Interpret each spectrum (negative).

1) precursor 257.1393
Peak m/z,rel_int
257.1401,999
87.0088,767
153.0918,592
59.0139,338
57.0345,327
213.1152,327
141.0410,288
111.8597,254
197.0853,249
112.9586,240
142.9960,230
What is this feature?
Tentative composition C13H21O5-. A better scan would help confirm this. Estimated probability 0.90. The spectrum may be mixed. Retention time: 5.5 min. Energy setting: 30.

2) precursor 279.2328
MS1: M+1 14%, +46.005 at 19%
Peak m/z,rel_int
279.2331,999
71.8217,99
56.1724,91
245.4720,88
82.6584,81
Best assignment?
Tentative composition C18H31O2-. A better scan would help confirm this. Retention time: 5.5 min. Energy setting: 30.

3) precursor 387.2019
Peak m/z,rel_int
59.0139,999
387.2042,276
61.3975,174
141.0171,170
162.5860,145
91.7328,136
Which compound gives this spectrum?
The ion is C19H31O8-. A better scan would help confirm this. Estimated probability 0.97. The spectrum may be mixed. Retention time: 5.5 min. Energy setting: 30.

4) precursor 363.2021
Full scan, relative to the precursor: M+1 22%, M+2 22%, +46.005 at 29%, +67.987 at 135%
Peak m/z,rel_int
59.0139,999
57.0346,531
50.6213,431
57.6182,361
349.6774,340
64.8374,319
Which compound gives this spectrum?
The ion is C17H31O8-. Estimated probability 0.91. Retention time: 5.5 min. Energy setting: 30.

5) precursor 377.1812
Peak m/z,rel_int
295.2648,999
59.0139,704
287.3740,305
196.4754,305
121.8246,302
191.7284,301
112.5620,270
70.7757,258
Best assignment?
The ion is C17H29O9-. A better scan would help confirm this. Some main peaks are unassigned, so the spectrum may be mixed. The spectrum may be mixed. Retention time: 5.5 min. Energy setting: 30.

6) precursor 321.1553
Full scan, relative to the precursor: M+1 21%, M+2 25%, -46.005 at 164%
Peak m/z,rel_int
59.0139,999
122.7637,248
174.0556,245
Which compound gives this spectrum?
The ion is C14H25O8-. A better scan would help confirm this. Estimated probability 0.94. Retention time: 5.5 min. Energy setting: 30.

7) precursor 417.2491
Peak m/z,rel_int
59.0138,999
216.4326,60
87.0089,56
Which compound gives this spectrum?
Tentative composition C21H37O8-. Estimated probability 0.82. The spectrum may be mixed. Retention time: 5.5 min. Energy setting: 30.

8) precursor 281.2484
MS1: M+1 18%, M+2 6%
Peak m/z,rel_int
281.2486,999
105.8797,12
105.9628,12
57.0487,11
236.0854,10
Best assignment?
Tentative composition C18H33O2-. A better scan would help confirm this. Retention time: 5.5 min. Energy setting: 30.

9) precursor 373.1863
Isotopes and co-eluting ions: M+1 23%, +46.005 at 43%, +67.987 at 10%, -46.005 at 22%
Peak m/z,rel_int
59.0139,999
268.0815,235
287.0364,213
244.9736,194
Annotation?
Tentative composition C18H29O8-. Estimated probability 0.90. Retention time: 5.5 min. Energy setting: 30.

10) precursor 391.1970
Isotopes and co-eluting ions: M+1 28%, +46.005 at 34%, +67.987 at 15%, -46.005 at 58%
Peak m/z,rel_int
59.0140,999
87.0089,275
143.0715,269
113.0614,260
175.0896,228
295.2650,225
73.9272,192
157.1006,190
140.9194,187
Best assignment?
The ion is C18H31O9-. A better scan would help confirm this. Estimated probability 0.91. Retention time: 5.5 min. Energy setting: 30.

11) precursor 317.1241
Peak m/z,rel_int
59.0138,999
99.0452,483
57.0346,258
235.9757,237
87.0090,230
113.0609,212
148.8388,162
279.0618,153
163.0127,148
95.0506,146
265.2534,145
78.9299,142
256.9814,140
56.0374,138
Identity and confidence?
The ion is C14H21O8-. A better scan would help confirm this. Estimated probability 0.97. The spectrum may be mixed. Retention time: 5.5 min. Energy setting: 30.

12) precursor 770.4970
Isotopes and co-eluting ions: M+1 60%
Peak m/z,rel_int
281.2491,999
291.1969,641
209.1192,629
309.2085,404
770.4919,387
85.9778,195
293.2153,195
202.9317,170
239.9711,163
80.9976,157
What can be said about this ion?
Tentative composition C41H73NO10P-. Estimated probability 0.54. Retention time: 5.5 min. Energy setting: 30.

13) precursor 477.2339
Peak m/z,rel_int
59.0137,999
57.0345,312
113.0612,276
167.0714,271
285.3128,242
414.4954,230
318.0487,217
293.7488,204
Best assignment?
Tentative composition C22H37O11-. A better scan would help confirm this. Estimated probability 0.88. The spectrum may be mixed. Retention time: 5.5 min. Energy setting: 30.

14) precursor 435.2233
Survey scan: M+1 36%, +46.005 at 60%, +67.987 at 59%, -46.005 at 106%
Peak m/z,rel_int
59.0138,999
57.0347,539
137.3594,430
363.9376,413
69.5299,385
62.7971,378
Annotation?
Tentative composition C20H35O10-. A better scan would help confirm this. Some main peaks are unassigned, so the spectrum may be mixed. Retention time: 5.5 min. Energy setting: 30.

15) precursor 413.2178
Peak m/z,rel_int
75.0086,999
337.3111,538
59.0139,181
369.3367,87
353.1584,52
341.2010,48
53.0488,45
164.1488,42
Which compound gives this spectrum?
Tentative composition C21H33O8-. A better scan would help confirm this. Estimated probability 0.79. The spectrum may be mixed. Retention time: 5.6 min. Energy setting: 30.

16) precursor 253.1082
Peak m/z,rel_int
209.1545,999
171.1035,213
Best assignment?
Tentative composition C13H17O5-. This ion alone may not settle the call. The spectrum may be mixed. Retention time: 5.6 min. Energy setting: 30.

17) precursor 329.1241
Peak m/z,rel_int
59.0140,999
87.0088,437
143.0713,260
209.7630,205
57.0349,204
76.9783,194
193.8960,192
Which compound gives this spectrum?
Tentative composition C15H21O8-. A better scan would help confirm this. Estimated probability 0.86. The spectrum may be mixed. Retention time: 5.6 min. Energy setting: 30.

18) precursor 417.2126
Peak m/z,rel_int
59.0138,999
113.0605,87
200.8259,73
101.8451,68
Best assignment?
Tentative composition C20H33O9-. Estimated probability 0.85. The spectrum may be mixed. Retention time: 5.6 min. Energy setting: 30.

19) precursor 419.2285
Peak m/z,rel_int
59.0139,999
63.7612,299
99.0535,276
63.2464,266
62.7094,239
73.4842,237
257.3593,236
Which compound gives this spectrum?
The ion is C20H35O9-. A better scan would help confirm this. Some main peaks are unassigned, so the spectrum may be mixed. The spectrum may be mixed. Retention time: 5.6 min. Energy setting: 30.

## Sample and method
Acquired on: Thermo Orbitrap ID-X Tribrid
Study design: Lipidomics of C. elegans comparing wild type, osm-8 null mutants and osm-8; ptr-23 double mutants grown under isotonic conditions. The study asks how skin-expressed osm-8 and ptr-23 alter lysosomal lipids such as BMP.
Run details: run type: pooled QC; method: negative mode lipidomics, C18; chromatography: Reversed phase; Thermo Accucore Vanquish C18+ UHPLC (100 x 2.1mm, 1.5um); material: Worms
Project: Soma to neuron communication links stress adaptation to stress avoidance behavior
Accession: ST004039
